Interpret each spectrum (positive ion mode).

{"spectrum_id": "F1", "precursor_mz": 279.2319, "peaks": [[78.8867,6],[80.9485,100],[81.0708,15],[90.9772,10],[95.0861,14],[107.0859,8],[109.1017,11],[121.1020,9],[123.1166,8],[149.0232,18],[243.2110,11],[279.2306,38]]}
Composition C18H31O2+; not identified further. The spectrum may be mixed. Observed at 5.7 min. Collision energy 25.

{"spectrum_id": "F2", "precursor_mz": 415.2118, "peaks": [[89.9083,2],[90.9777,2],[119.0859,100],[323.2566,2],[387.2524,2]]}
Best ion formula, uncertain: C24H31O6+. Estimated probability 0.71. Observed at 5.7 min. Collision energy 25.
Peaks:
119.0859 = C9H11+
Chance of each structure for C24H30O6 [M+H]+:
Dimethyldibenzylidene sorbitol, Cc1ccc(C2OC3COC(c4ccc(C)c(C)c4)OC3C(C(O)CO)O2)cc1C: 23%
CCc1ccc(C2OC3COC(c4ccc(CC)cc4)OC3C(C(O)CO)O2)cc1: 7%
not listed: 70%

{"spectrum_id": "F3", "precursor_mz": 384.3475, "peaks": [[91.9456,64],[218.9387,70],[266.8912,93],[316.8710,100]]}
Best ion formula, uncertain: C23H46NO3+. Observed at 5.7 min. Collision energy 25.

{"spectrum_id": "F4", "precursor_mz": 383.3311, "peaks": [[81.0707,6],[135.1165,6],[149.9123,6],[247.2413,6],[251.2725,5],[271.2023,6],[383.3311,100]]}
Best ion formula, uncertain: C27H43O+. A better scan would help confirm this. Observed at 5.7 min. Collision energy 25.

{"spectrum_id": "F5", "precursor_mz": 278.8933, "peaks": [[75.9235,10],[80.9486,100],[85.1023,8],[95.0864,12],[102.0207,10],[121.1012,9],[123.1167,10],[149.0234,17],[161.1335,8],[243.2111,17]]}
Likely inorganic or metal-containing ion. A better scan would help confirm this. Estimated probability 0.78. The spectrum may be mixed. Observed at 5.7 min. Collision energy 25.

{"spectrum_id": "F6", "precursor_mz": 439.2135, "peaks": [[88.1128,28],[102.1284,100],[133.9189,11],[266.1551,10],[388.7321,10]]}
By mass alone: 102.1284 C6H16N+, 88.1128 C5H14N+. Tentative formulas, best first: C27H27N4O2+ (74% of fragment height). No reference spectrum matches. Observed at 5.7 min. Collision energy 25.

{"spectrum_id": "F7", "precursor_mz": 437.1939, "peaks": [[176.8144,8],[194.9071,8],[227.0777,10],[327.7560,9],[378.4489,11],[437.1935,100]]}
Best ion formula, uncertain: C24H30NaO6+. Another ion of the same compound would help confirm this. Observed at 5.7 min. Collision energy 25.

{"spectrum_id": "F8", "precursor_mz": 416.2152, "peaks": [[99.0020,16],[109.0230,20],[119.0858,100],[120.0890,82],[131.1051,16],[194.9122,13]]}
Composition C24H31O6+; not identified further. What was isolated is the M+1 isotope of that ion. Observed at 5.7 min. Collision energy 25.

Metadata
Mass spectrometer: Thermo Q Exactive Orbitrap
Run type: pooled QC
Method: positive ion mode
Sample: chromatography: Reversed phase; ACQUITY UPLC CSH C18 (150 x 2.1mm,1.7um); material: Renal cancer cells (RCC4); sample source: Renal cancer cells (RCC4) Factor Value[Ion
Title: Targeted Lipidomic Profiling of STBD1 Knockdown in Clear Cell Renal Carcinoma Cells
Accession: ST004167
